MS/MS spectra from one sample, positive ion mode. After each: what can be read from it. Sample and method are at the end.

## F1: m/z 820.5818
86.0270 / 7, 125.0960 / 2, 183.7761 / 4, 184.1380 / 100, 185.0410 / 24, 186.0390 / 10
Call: The ion is C45H84NNaO8P+. This ion alone may not settle the call. RT 25.8 min.

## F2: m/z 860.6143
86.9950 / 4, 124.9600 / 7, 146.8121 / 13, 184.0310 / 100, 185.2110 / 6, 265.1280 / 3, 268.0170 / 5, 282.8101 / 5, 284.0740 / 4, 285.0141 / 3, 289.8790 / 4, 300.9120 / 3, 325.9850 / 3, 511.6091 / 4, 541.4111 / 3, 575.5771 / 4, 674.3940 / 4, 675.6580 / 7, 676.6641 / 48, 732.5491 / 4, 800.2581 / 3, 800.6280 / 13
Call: Probably PC 40:4, C48H88NO8P, as [M+Na]+. This ion alone may not settle the call. RT 25.8 min.

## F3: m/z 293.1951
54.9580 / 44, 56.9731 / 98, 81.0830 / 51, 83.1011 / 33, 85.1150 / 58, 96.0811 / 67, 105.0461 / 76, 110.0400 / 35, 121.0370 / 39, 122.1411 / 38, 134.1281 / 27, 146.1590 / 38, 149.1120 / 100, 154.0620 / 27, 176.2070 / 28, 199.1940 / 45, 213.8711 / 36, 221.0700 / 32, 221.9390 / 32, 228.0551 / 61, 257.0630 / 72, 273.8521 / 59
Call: Formula: undetermined. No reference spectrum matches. RT 25.8 min.

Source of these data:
Sample origin: Homo sapiens
Instrument: Orbitrap Eclipse
Preparation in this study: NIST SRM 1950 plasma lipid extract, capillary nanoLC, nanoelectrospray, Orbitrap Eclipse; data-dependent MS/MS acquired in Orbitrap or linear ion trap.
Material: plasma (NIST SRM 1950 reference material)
Method: MS/MS in quadrupole linear ion trap
Dataset: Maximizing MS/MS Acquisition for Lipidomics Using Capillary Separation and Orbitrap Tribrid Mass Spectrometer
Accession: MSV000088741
